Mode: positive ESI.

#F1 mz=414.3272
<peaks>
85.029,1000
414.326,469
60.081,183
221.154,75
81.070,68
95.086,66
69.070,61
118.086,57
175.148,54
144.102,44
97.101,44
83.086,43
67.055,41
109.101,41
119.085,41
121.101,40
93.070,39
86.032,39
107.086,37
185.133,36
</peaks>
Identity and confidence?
Low-mass fragments fit 118.086 C5H12NO2+, 95.086 C7H11+, 85.029 C4H5O2+, 81.070 C6H9+, 69.070 C5H9+, 60.081 C3H10N+. Possible markers: 85.029 (the acylcarnitine marker). Retention 247 s.

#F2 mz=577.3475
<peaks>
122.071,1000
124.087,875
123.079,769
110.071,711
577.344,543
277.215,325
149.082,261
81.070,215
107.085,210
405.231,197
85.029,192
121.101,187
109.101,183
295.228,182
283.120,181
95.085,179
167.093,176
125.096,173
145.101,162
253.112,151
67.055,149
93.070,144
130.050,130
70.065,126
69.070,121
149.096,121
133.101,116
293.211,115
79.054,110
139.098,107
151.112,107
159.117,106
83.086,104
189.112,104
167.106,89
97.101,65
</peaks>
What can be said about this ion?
Low-mass fragments fit 159.117 C12H15+, 145.101 C11H13+, 130.050 C5H8NO3+, 109.101 C8H13+, 107.085 C8H11+, 97.101 C7H13+, 95.085 C7H11+, 93.070 C7H9+, 85.029 C4H5O2+, 83.086 C6H11+, 81.070 C6H9+, 79.054 C6H7+, 70.065 C4H8N+, 69.070 C5H9+, 67.055 C5H7+. Retention 248 s.

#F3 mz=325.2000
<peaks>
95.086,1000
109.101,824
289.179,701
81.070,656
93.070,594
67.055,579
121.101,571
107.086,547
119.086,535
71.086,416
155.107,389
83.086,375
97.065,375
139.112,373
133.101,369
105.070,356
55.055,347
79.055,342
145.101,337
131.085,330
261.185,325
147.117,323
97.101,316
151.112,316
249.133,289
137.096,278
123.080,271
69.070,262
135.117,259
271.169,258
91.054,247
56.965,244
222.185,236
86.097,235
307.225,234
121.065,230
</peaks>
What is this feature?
Precursor loses 2 H2O to 289.179, 3 H2O to 271.169, CH2O2 + H2O to 261.185. Low-mass fragments fit 147.117 C11H15+, 145.101 C11H13+, 135.117 C10H15+, 131.085 C10H11+, 119.086 C9H11+, 109.101 C8H13+, 107.086 C8H11+, 105.070 C8H9+, 97.101 C7H13+, 95.086 C7H11+, 93.070 C7H9+, 91.054 C7H7+, 86.097 C5H12N+, 83.086 C6H11+, 81.070 C6H9+, 79.055 C6H7+, 71.086 C5H11+, 69.070 C5H9+, 67.055 C5H7+, 55.055 C4H7+. Possible markers: 91.054 (benzyl or tropylium), 86.097 (leucine or isoleucine immonium). Retention 248 s.

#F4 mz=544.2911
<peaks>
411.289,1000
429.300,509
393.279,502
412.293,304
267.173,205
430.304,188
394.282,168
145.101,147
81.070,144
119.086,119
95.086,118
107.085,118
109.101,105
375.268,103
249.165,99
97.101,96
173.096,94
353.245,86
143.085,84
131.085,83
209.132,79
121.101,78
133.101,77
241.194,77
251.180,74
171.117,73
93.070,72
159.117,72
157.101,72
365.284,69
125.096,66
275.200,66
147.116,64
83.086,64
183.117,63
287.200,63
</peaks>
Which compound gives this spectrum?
Likely formula C27H42O8S ([M+NH4]+, ion C27H46NO8S+). Retention 249 s.

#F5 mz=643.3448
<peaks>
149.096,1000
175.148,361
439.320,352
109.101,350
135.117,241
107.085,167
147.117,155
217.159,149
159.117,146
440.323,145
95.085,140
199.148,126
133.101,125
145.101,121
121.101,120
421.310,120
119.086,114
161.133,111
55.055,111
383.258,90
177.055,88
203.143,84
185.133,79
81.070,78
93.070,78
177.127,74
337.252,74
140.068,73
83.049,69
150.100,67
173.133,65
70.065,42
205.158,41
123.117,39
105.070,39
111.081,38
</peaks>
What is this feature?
Low-mass fragments fit 173.133 C13H17+, 161.133 C12H17+, 159.117 C12H15+, 147.117 C11H15+, 145.101 C11H13+, 135.117 C10H15+, 119.086 C9H11+, 109.101 C8H13+, 107.085 C8H11+, 95.085 C7H11+, 93.070 C7H9+, 81.070 C6H9+, 55.055 C4H7+. Candidate ion formulas, none certain: C36H51O10+ 0.17; C29H56O13P+ 0.13. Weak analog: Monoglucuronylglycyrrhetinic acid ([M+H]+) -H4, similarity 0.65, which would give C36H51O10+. Retention 249 s.

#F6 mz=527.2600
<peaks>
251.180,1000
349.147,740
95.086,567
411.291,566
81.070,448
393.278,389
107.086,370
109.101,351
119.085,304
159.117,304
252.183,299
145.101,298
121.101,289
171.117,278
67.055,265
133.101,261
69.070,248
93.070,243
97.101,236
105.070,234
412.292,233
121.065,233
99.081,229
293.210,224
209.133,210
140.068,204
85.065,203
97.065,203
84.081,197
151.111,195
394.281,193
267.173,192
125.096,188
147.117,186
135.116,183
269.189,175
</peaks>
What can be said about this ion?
Low-mass fragments fit 171.117 C13H15+, 159.117 C12H15+, 147.117 C11H15+, 145.101 C11H13+, 135.116 C10H15+, 119.085 C9H11+, 109.101 C8H13+, 107.086 C8H11+, 105.070 C8H9+, 97.101 C7H13+, 95.086 C7H11+, 93.070 C7H9+, 84.081 C5H10N+, 81.070 C6H9+, 69.070 C5H9+, 67.055 C5H7+. Possible markers: 84.081 (lysine or pipecolate immonium). Retention 251 s.

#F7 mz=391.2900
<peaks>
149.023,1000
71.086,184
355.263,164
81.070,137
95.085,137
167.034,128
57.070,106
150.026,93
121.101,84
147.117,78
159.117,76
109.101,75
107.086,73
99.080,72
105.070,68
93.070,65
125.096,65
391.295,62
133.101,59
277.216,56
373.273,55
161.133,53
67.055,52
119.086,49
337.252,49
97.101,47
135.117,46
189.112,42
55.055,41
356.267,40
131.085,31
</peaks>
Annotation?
Low-mass fragments fit 161.133 C12H17+, 159.117 C12H15+, 147.117 C11H15+, 109.101 C8H13+, 107.086 C8H11+, 105.070 C8H9+, 95.085 C7H11+, 93.070 C7H9+, 81.070 C6H9+, 71.086 C5H11+, 67.055 C5H7+, 57.070 C4H9+. Retention 252 s.

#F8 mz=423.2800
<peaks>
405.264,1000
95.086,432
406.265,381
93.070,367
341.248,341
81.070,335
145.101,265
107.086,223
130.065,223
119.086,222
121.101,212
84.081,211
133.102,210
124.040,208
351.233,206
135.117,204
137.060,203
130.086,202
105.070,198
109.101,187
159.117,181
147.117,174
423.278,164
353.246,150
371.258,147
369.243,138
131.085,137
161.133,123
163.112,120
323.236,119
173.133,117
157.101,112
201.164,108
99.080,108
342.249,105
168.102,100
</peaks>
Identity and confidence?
Low-mass fragments fit 173.133 C13H17+, 161.133 C12H17+, 159.117 C12H15+, 157.101 C12H13+, 147.117 C11H15+, 145.101 C11H13+, 135.117 C10H15+, 131.085 C10H11+, 130.065 C9H8N+, 119.086 C9H11+, 109.101 C8H13+, 107.086 C8H11+, 105.070 C8H9+, 95.086 C7H11+, 93.070 C7H9+, 84.081 C5H10N+, 81.070 C6H9+. Possible markers: 130.065 (indole methylene), 84.081 (lysine or pipecolate immonium). Retention 252 s.

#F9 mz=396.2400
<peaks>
141.127,1000 C9H17O+
279.231,683
183.138,595 C11H19O2+
121.101,590
361.204,590 C18H33O5S+
71.086,551 C5H11+
81.070,412 C6H9+
57.070,383 C4H9+
93.070,273 C7H9+
67.055,228 C5H7+
123.117,218 C9H15+
95.086,196 C7H11+
139.112,179 C9H15O+
251.237,172 C17H31O+
209.115,172
109.101,167 C8H13+
69.070,163 C5H9+
280.235,156
297.243,151 C18H33O3+
79.055,148 C6H7+
362.208,143
107.086,137 C8H11+
379.311,129
133.101,126
261.221,124
123.080,112 C8H11O+
119.086,110 C9H11+
147.117,108 C11H15+
135.117,107 C10H15+
161.133,105 C12H17+
142.131,104
83.086,100 C6H11+
343.193,98 C18H31O4S+
84.081,88 C5H10N+
99.080,82 C6H11O+
105.070,81 C8H9+
</peaks>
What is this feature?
Tentative composition C18H38NO6S+. Another ion of the same compound would help confirm this. (p = 0.74). Retention 253 s.

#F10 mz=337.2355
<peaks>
85.029,1000 C4H5O2+
279.159,544 C14H24NaO4+
337.233,456 C18H34NaO4+ (precursor)
149.132,234 C11H17+
319.225,216 C18H32NaO3+
93.070,175 C7H9+
107.085,139 C8H11+
95.085,139 C7H11+
177.128,136 C12H17O+
107.049,130 C7H7O+
81.070,128 C6H9+
133.032,107
109.101,93 C8H13+
79.054,83 C6H7+
71.086,79 C5H11+
67.055,48 C5H7+
69.070,47 C5H9+
83.086,46 C6H11+
206.191,45
105.070,42 C8H9+
121.101,39
135.117,37
195.138,36
319.191,36
159.116,34
55.055,34
301.182,33
301.214,32
95.049,32
119.086,31
320.190,30
320.224,30
</peaks>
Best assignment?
Likely formula C18H34O4 ([M+Na]+, ion C18H34NaO4+). A better scan would help confirm this. (p = 0.89). Retention 253 s.

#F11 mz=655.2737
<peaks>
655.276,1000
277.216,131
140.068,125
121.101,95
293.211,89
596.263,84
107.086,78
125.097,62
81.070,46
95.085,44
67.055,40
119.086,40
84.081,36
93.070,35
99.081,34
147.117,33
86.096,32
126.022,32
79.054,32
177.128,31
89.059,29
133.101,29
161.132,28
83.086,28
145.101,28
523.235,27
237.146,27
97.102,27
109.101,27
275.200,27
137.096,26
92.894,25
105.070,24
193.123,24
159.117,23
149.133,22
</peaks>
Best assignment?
Precursor loses C5H8O4 to 523.235. Low-mass fragments fit 161.132 C12H17+, 159.117 C12H15+, 149.133 C11H17+, 147.117 C11H15+, 145.101 C11H13+, 125.097 C8H13O+, 119.086 C9H11+, 109.101 C8H13+, 107.086 C8H11+, 105.070 C8H9+, 97.102 C7H13+, 95.085 C7H11+, 93.070 C7H9+, 89.059 C4H9O2+, 86.096 C5H12N+, 84.081 C5H10N+, 83.086 C6H11+, 81.070 C6H9+, 79.054 C6H7+, 67.055 C5H7+. Possible markers: 89.059 (polyethylene glycol unit), 86.096 (leucine or isoleucine immonium), 84.081 (lysine or pipecolate immonium). Retention 255 s.

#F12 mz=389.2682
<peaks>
85.029,1000 C4H5O2+
389.270,850 C24H37O4+ (precursor)
353.248,633 C24H33O2+
371.259,317 C24H35O3+
335.237,284 C24H31O+
135.117,263 C10H15+
95.086,255 C7H11+
159.117,237 C12H15+
81.070,194 C6H9+
157.101,181 C12H13+
147.117,175 C11H15+
354.251,171
121.101,166
60.081,163
145.101,153 C11H13+
175.112,146 C12H15O+
107.086,144 C8H11+
133.101,143
109.101,139 C8H13+
93.070,137 C7H9+
119.086,125 C9H11+
149.133,107 C11H17+
372.262,104
105.070,104 C8H9+
173.132,101 C13H17+
177.128,99 C12H17O+
191.180,94 C14H23+
211.148,94 C16H19+
161.132,87 C12H17+
131.086,86 C10H11+
163.112,83 C11H15O+
195.138,82 C12H19O2+
67.055,80 C5H7+
197.133,79 C15H17+
336.241,77
143.086,73 C11H11+
</peaks>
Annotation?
Ion formula C24H37O4+; adduct and structure open. Likely class: Steroids and steroid derivatives. (p = 1.00). Retention 255 s.
Chance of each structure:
CC(CCC(=O)O)C1CCC2C3C(=O)C(O)C4CC(O)CCC4(C)C3CCC12C as [M+H-H2O]+ 0.30
9(11),(5beta)-Cholenic acid-3alpha-ol-12-one, CC(CCC(=O)O)C1CCC2C3CCC4CC(O)CCC4(C)C3=CC(=O)C12C as [M+H]+ 0.07
3beta-Hydroxy-11-oxo-5beta-chol-8-en-24-oic Acid, CC(CCC(=O)O)C1CCC2C3=C(C(=O)CC21C)C1(C)CCC(O)CC1CC3 as [M+H]+ 0.05
3,6-Diketocholanic acid, CC(CCC(=O)O)C1CCC2C3CC(=O)C4CC(=O)CCC4(C)C3CCC12C as [M+H]+ 0.04
other 0.54

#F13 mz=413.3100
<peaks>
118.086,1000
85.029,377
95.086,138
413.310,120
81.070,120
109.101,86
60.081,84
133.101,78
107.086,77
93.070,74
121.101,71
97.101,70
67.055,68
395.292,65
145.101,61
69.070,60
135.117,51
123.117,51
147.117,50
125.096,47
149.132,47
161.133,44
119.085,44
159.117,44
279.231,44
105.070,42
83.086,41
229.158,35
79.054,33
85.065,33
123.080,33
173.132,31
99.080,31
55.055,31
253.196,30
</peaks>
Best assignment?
Low-mass fragments fit 145.101 C11H13+, 135.117 C10H15+, 123.117 C9H15+, 118.086 C5H12NO2+, 109.101 C8H13+, 107.086 C8H11+, 97.101 C7H13+, 95.086 C7H11+, 93.070 C7H9+, 85.029 C4H5O2+, 81.070 C6H9+, 69.070 C5H9+, 67.055 C5H7+, 60.081 C3H10N+. Possible markers: 85.029 (the acylcarnitine marker). Retention 255 s.

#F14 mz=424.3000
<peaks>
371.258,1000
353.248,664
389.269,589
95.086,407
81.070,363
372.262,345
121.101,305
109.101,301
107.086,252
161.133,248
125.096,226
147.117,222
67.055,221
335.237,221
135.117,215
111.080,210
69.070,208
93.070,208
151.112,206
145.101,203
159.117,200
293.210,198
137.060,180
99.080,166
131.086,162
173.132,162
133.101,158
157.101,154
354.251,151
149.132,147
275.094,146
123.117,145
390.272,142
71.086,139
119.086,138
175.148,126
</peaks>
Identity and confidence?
Low-mass fragments fit 173.132 C13H17+, 161.133 C12H17+, 159.117 C12H15+, 157.101 C12H13+, 149.132 C11H17+, 147.117 C11H15+, 145.101 C11H13+, 135.117 C10H15+, 131.086 C10H11+, 123.117 C9H15+, 119.086 C9H11+, 109.101 C8H13+, 107.086 C8H11+, 95.086 C7H11+, 93.070 C7H9+, 81.070 C6H9+, 71.086 C5H11+, 69.070 C5H9+, 67.055 C5H7+. Retention 256 s.

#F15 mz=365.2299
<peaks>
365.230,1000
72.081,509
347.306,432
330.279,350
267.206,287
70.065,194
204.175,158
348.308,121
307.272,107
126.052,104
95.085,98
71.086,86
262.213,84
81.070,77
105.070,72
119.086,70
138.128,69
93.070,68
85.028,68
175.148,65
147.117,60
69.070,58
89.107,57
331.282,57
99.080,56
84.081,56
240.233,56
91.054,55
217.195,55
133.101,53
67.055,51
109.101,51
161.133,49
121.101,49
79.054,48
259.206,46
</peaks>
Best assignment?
Low-mass fragments fit 161.133 C12H17+, 147.117 C11H15+, 138.128 C9H16N+, 119.086 C9H11+, 109.101 C8H13+, 105.070 C8H9+, 95.085 C7H11+, 93.070 C7H9+, 91.054 C7H7+, 89.107 C4H13N2+, 85.028 C4H5O2+, 84.081 C5H10N+, 81.070 C6H9+, 79.054 C6H7+, 72.081 C4H10N+, 71.086 C5H11+, 70.065 C4H8N+, 69.070 C5H9+, 67.055 C5H7+. Possible markers: 70.065 (proline immonium). Retention 256 s.

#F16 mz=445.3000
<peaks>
269.190,1000 C19H25O+
146.027,521
251.179,315 C19H23+
270.194,277
148.060,214 C5H10NO4+
130.050,205 C5H8NO3+
95.085,184 C7H11+
81.070,183 C6H9+
445.301,157 C21H41N4O6+ (precursor)
121.101,141
93.070,140 C7H9+
107.085,138 C8H11+
133.101,128
285.186,116 C19H25O2+
84.045,110 C4H6NO+
157.102,108 C12H13+
100.022,97
109.101,95 C8H13+
147.117,87 C11H15+
119.085,85 C9H11+
145.101,84 C11H13+
171.117,83 C13H15+
69.070,82 C5H9+
67.055,81 C5H7+
159.117,78 C12H15+
83.086,78 C6H11+
99.080,76 C6H11O+
97.101,75 C7H13+
55.055,69 C4H7+
137.096,68 C9H13O+
125.096,68 C8H13O+
252.183,68
131.086,68 C10H11+
71.086,67 C5H11+
135.117,67 C10H15+
91.054,64 C7H7+
</peaks>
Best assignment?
Tentative composition C21H41N4O6+. This spectrum alone may not be enough to confirm it. (p = 0.61). Retention 257 s.

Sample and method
Species: Mus musculus
Mass spectrometer: Q Exactive
Preparation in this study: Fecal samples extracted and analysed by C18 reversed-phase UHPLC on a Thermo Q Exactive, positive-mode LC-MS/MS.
Medium: regular chow diet
Method: C18 RP UHPLC, Q Exactive, positive mode
Latitude and longitude as deposited: 42.06 N, 87.67 W
Material: feces
Treatment: control (no sleep disruption)
Strain: C57BL/6N
Time: before sleep disruption
Study: ONR MouseStudy
MassIVE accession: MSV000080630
